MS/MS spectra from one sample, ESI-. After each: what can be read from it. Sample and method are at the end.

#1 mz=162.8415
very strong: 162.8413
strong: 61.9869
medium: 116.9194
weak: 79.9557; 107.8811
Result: Likely inorganic or metal-containing ion. Estimated probability 0.65. RT = 4.3 min CE 32.5.

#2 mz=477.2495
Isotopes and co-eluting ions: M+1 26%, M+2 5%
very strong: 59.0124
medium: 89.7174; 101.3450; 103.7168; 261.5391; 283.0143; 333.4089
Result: Best ion formula, uncertain: C26H37O8-. Some main peaks are unassigned, so the spectrum may be mixed. RT = 4.5 min CE 32.5.

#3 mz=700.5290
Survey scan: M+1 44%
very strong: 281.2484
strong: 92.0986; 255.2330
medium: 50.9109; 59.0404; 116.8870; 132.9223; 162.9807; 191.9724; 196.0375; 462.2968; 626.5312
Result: Ion formula C39H75NO7P-; adduct and structure open. This scan alone may not settle the call. RT = 3.5 min CE 32.5.

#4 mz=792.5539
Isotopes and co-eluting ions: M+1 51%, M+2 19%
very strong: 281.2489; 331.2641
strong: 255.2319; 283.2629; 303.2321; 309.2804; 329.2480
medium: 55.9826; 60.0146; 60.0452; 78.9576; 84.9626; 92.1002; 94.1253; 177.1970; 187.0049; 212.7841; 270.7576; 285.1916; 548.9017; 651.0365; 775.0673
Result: Best ion formula, uncertain: C45H79NO8P-. This scan alone may not settle the call. RT = 3.4 min CE 32.5.

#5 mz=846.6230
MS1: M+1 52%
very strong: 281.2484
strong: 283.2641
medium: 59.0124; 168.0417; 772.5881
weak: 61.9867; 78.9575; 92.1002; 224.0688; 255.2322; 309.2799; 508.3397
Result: C46H89NO10P-; most likely C44H86NO8P as [M+CH3COO]-. No structure assigned. RT = 3.5 min CE 32.5.

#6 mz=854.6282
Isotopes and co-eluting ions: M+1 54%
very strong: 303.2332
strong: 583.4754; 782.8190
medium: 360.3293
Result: Ion formula C48H89NO9P-; adduct and structure open. This scan alone may not settle the call. RT = 3.5 min CE 32.5.

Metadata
Sample origin: Homo sapiens
Instrument: Thermo Q Exactive Orbitrap
Material: cultured CD34+-derived reticulocytes
Method: lipidomics, negative mode
Extract: MeOH:MeCN:H2O (5:3:2)
Title: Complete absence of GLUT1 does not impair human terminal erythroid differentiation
